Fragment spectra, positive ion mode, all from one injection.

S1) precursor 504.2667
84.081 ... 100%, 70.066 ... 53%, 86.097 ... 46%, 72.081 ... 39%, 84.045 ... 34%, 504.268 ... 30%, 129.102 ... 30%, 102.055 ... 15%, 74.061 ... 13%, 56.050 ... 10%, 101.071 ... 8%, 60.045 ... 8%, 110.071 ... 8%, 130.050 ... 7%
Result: Low-mass fragments fit 130.050 C5H8NO3+, 110.071 C5H8N3+, 102.055 C4H8NO2+, 101.071 C4H9N2O+, 86.097 C5H12N+, 84.081 C5H10N+, 84.045 C4H6NO+, 74.061 C3H8NO+, 72.081 C4H10N+, 70.066 C4H8N+, 60.045 C2H6NO+, 56.050 C3H6N+. Often a marker: 86.097 (leucine or isoleucine immonium), 84.081 (lysine or pipecolate immonium), 84.045 (glutamate or glutamine fragment); isomers are possible. Tentative formulas, best first: C21H38N5O9+, score 0.11. Retention 63 s.

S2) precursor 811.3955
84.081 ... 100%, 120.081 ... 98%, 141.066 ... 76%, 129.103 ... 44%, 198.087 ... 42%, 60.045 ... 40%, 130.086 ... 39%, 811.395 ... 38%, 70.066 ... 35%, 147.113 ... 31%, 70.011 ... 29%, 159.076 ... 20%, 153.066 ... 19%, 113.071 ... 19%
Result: Low-mass fragments fit 147.113 C6H15N2O2+, 141.066 C6H9N2O2+, 129.103 C6H13N2O+, 120.081 C8H10N+, 113.071 C5H9N2O+, 84.081 C5H10N+, 70.066 C4H8N+, 60.045 C2H6NO+. Often a marker: 120.081 (phenylalanine immonium), 84.081 (lysine or pipecolate immonium), 70.066 (proline immonium); isomers are possible. Retention 68 s.

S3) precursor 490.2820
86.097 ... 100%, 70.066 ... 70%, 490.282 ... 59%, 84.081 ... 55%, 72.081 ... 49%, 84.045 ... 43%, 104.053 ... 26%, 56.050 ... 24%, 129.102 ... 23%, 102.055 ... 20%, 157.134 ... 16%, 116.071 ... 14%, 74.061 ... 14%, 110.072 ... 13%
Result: Low-mass fragments fit 116.071 C5H10NO2+, 110.072 C5H8N3+, 102.055 C4H8NO2+, 86.097 C5H12N+, 84.081 C5H10N+, 84.045 C4H6NO+, 74.061 C3H8NO+, 72.081 C4H10N+, 70.066 C4H8N+, 56.050 C3H6N+. Often a marker: 86.097 (leucine or isoleucine immonium), 84.081 (lysine or pipecolate immonium), 84.045 (glutamate or glutamine fragment); isomers are possible. Retention 76 s.

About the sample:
Species: Mus musculus
Mass spectrometer: Q Exactive Plus
Preparation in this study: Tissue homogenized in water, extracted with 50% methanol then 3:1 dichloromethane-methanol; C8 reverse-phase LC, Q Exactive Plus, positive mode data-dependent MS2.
Material: large intestine tissue
Time: 10 days of treatment
Treatment: vehicle
Health: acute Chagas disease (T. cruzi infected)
Intestine segment position: B
Project: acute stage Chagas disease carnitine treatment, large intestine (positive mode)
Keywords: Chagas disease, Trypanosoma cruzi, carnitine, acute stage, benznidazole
